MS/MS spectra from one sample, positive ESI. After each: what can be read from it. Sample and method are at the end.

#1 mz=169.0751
63.021:100 89.037:72[C7H5+ (C4H4N2 lost)] 88.029:56 140.047:42 115.053:38[C9H7+ (C2H2N2 lost)] 113.037:34[C9H5+ (C2H4N2 lost)] 51.022:31[C4H3+] 65.038:31[C5H5+] 74.013:21 99.006:21
Identity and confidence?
Ion C11H9N2+, likely [M+H]+ of C11H8N2; structure open. A better scan would help confirm this. Confidence 0.93. Observed at 86 s.
Structure candidates for C11H8N2 [M+H]+, most likely first: Norharman, c1ccc2c(c1)[nH]c1cnccc12, p=18%; C1=Cc2c[nH]c3cccc(c23)C=N1, p=7%; none of these, p=75%

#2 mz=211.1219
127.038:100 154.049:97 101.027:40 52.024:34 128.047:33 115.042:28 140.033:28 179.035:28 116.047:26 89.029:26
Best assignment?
Composition C14H15N2+; not identified further. A better scan would help confirm this. Some main peaks are unassigned, so the spectrum may be mixed. Observed at 82 s.

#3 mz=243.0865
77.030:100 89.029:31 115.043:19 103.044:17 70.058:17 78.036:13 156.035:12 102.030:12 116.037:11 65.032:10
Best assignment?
Composition C12H11N4O2+; not identified further. A better scan would help confirm this. Some main peaks are unassigned, so the spectrum may be mixed. Observed at 81 s.

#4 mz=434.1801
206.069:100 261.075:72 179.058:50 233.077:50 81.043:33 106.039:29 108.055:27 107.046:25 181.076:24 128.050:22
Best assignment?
No confident match or formula. Observed at 89 s.

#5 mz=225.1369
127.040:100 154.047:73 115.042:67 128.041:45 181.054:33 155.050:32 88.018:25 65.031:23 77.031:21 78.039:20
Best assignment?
Composition C15H17N2+; not identified further. A better scan would help confirm this. Some main peaks are unassigned, so the spectrum may be mixed. Observed at 86 s.

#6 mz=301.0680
128.060:100 139.055:71[C11H7+] 89.039:61[C7H5+] 114.043:58 134.035:55 77.038:48[C6H5+] 96.019:43 66.046:42 88.031:40 78.007:39
What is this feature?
Tentative composition C16H13O6+. A better scan would help confirm this. Confidence 0.87. Observed at 80 s.

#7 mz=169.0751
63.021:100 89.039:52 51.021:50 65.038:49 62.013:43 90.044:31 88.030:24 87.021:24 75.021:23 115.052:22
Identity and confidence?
Composition C11H9N2+; not identified further. A better scan would help confirm this. Some main peaks are unassigned, so the spectrum may be mixed. Observed at 85 s.

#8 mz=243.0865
77.039:100[C6H5+ phenyl] 103.054:40[C8H7+] 140.044:20[C5H6N3O2+] 91.053:18[C7H7+] 89.038:18[C7H5+] 70.066:17 116.046:15[C3H6N3O2+] 114.034:14 115.053:13[C9H7+] 51.022:12[C4H3+]
What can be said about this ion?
[M+H]+ of C12H10N4O2, probably lumichrome, Cc1cc2nc3[nH]c(=O)[nH]c(=O)c3nc2cc1C. Confidence 0.78. Observed at 83 s.
Structure candidates for C12H10N4O2 [M+H]+, most likely first: lumichrome, Cc1cc2nc3[nH]c(=O)[nH]c(=O)c3nc2cc1C, p=78%; 1,6-didiazo-3-phenylhexane-2,5-dione, [N-]=[N+]=CC(=O)CC(C(=O)C=[N+]=[N-])c1ccccc1, p=6%; none of these, p=16%

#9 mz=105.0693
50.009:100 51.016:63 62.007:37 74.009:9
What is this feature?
Composition C8H9+; not identified further. Some main peaks are unassigned, so the spectrum may be mixed. Observed at 86 s.

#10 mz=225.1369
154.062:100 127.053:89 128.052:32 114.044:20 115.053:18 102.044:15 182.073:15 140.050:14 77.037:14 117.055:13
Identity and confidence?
Composition C15H17N2+; not identified further. A better scan would help confirm this. Some main peaks are unassigned, so the spectrum may be mixed. Observed at 86 s.

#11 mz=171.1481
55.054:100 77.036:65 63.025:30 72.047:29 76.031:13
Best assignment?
Tentative composition C9H19N2O+. Some main peaks are unassigned, so the spectrum may be mixed. Observed at 91 s.

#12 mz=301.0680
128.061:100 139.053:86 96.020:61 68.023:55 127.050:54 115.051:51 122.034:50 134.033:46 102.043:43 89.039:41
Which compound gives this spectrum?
Composition C16H13O6+; not identified further. A better scan would help confirm this. Some main peaks are unassigned, so the spectrum may be mixed. Observed at 81 s.

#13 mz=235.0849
205.074:100[C14H9N2+ (CH2O lost)] 151.054:95[C12H7+ (C3H4N2O lost)] 178.062:41 177.055:40 152.059:38 140.047:25 153.059:25 204.065:24 150.044:20 77.038:18[C6H5+]
Annotation?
Composition C15H11N2O+; not identified further. A better scan would help confirm this. Confidence 0.91. Observed at 83 s.

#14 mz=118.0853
51.024:100[C4H3+ (CH9NO2 lost)] 57.986:21 74.013:19 63.021:17 50.015:12 62.013:10 72.937:10 58.959:9 53.000:8 55.934:5
Identity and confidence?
Composition C5H12NO2+; not identified further. A better scan would help confirm this. Confidence 0.94. Observed at 82 s.

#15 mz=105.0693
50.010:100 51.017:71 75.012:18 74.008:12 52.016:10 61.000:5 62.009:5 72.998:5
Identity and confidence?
Composition C8H9+; not identified further. Some main peaks are unassigned, so the spectrum may be mixed. Observed at 85 s.

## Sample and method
Sample origin: Antarctic bacteria
MS platform: Agilent QTOF
Medium: ISP2
Title: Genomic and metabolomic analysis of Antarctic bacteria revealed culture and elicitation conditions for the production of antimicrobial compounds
